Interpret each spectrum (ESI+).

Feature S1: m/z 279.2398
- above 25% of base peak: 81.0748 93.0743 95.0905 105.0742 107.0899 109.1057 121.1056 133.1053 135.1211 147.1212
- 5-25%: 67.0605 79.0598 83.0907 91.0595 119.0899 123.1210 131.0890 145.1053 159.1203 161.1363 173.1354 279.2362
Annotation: Unknown. Retention 5.8 min.

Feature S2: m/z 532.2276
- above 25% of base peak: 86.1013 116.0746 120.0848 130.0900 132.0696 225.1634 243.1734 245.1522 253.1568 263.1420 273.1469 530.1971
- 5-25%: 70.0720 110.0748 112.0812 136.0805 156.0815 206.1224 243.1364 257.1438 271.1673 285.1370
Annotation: Tentative formulas, best first: C28H33F3N3O2S+, score 0.40. Retention 3.9 min.

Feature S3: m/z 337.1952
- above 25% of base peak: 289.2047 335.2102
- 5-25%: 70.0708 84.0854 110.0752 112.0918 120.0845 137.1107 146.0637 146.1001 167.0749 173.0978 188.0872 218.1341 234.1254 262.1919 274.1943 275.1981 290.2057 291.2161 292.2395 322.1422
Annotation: Reads as calcium adduct ion (CaC17H31NO3+). Estimated probability 0.54. Retention 3.2 min.

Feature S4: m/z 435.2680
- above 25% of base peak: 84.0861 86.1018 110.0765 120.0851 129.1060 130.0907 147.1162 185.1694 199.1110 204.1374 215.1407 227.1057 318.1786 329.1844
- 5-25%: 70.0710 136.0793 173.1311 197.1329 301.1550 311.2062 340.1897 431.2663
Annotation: Unassigned. Retention 3.3 min.

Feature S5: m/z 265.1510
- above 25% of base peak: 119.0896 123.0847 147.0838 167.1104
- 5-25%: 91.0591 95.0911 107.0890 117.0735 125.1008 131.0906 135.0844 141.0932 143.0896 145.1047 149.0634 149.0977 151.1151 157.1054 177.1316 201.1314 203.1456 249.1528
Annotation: Not annotated. Retention 4.0 min.

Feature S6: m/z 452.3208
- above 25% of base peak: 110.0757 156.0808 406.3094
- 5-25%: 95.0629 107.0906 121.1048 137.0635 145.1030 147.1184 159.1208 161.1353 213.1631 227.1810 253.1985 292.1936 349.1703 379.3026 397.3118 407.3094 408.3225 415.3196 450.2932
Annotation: No annotation. Retention 4.7 min.

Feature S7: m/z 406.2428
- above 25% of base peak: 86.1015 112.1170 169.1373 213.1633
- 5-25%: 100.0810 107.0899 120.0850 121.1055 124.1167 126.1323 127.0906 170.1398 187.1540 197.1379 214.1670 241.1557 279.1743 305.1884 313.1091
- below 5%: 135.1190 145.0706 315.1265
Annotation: Tentative composition C17H37NNaO8+. Another ion of the same compound would help confirm this. Some main peaks are unassigned, so the spectrum may be mixed. Retention 4.2 min.

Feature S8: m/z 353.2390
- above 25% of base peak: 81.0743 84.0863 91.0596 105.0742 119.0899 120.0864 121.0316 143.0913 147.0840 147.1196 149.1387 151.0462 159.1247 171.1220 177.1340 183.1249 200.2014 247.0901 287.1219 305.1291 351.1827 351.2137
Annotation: No confident match or formula. Retention 5.0 min.

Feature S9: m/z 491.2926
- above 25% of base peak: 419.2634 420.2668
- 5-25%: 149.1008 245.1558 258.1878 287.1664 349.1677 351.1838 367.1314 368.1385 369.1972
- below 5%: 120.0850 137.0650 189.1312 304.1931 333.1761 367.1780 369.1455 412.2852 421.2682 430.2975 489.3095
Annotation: Tentative formulas, best first: C30H39N2O4+, score 0.15. Retention 4.7 min.

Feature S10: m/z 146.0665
- above 25% of base peak: 128.0535 [C6H10NS+ (loss of H2O)] 129.0502 146.0638 [C6H12NOS+ (precursor)]
- 5-25%: 91.0590 [C4H11S+ (loss of C2HNO)] 105.0492 117.0615 118.0690 [C5H12NS+ (loss of CO)]
- below 5%: 75.0285 77.0441 95.0535 101.0426 103.0582 119.0536 130.0470
Annotation: C6H12NOS+; most likely C6H11NOS as [M+H]+. No structure assigned. Estimated probability 0.88. Retention 3.2 min.

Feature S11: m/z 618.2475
- above 25% of base peak: 148.0079 [C4H6NO3S+] 395.2569 466.2337 484.2507 485.2491 502.2602 520.2712 521.2711
- 5-25%: 214.1567 [C13H21NNa+] 263.1396 [C10H25NaO4P+] 337.2542 377.2454 396.2596 462.2680 464.2731 467.2443 486.2490 503.2633 522.2553 536.2394 538.2768 540.0066
Annotation: Tentative composition C26H46NNaO10PS+. Estimated probability 0.58. Retention 4.3 min.
Possible structures for C26H46NO10PS [M+Na]+ (probability): CC(CCC(=O)NCCS(=O)(=O)O)C1CCC2C3C(O)CC4CC(OP(=O)(O)O)CCC4(C)C3CC(O)C12C: 0.14 | other: 0.86

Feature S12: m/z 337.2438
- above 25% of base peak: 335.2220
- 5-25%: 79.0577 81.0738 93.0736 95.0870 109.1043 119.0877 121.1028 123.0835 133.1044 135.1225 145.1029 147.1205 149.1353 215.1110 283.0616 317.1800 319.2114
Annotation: No annotation. Retention 5.8 min.

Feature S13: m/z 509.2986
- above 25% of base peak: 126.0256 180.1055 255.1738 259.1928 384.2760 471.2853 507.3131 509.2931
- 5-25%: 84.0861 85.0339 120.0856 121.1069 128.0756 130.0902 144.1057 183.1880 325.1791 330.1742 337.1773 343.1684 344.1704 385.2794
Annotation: Not annotated. Retention 4.4 min.

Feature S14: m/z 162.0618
- above 25% of base peak: 116.0536 [C5H10NS+ (loss of CH2O2)] 162.0587 [C6H12NO2S+ (precursor)]
- 5-25%: 89.0435 [C4H9S+ (loss of C2H3NO2)] 144.0482 [C6H10NOS+ (loss of H2O)]
- below 5%: 92.0536 94.0694 117.0573 120.0484 [C4H10NOS+ (loss of C2H2O)] 129.0491 134.0644 [C5H12NOS+ (loss of CO)] 145.0521
Annotation: C6H12NO2S+; most likely C6H11NO2S as [M+H]+. No structure assigned. Estimated probability 0.85. Retention 3.5 min.

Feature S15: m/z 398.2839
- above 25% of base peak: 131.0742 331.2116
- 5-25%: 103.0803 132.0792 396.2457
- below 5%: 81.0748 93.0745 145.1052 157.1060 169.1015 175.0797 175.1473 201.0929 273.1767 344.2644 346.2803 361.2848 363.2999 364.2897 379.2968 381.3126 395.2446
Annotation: Tentative formulas, best first: C21H40N3O2S+, score 0.12. Retention 4.5 min.

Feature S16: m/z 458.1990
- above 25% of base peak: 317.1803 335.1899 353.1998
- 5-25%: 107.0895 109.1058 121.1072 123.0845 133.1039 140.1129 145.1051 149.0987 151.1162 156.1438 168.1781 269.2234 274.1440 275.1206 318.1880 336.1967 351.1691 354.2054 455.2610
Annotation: Losses from the precursor: C2H8NO4P to 317.1803. Retention 5.3 min.

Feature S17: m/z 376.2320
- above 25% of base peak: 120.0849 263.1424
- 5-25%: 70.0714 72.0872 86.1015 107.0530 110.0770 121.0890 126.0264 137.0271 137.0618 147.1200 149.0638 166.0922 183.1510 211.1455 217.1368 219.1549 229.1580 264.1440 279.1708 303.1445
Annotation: Tentative formulas, best first: C22H34NO2S+, score 0.09. Retention 3.8 min.

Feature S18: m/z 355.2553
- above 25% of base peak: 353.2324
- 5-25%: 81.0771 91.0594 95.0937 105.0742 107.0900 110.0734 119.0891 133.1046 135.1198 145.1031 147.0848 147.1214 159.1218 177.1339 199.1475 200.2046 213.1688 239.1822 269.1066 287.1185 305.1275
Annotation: Unassigned. Retention 4.9 min.

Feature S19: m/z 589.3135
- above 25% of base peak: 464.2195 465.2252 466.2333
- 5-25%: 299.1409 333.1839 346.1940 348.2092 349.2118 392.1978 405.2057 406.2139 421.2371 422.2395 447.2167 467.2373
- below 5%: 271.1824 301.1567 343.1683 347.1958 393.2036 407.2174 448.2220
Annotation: Tentative formulas, best first: C31H45N2O9+, score 0.12. Retention 4.9 min.

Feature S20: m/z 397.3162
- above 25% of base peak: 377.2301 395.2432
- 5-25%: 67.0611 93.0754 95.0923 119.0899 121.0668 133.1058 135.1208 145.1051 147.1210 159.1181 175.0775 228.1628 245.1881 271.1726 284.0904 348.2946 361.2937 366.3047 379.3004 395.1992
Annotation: Losses from the precursor: 2 H2O to 361.2937. Retention 4.8 min.

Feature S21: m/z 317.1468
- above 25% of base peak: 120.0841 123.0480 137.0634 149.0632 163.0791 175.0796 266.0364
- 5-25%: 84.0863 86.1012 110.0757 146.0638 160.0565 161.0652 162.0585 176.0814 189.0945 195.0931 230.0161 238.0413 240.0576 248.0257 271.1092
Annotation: Tentative composition C15H22N2NaO4+. Another ion of the same compound would help confirm this. Some main peaks are unassigned, so the spectrum may be mixed. Retention 3.3 min.

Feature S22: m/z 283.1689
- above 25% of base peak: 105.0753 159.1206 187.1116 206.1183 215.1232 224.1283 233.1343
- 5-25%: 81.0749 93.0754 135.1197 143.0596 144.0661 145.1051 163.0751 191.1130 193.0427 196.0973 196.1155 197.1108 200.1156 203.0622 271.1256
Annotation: Not annotated. Retention 5.2 min.

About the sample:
Sample origin: Mus musculus
Mass spectrometer: impact
Sample: infection phase: post; method: LC-MS C18 positive ESI, maXis Impact; treatment: uninfected control; material: feces; health: healthy; extract: 50% methanol; time: day 10 post-infection; latitude and longitude as deposited: 32.84 N, 117.26 W
Accession: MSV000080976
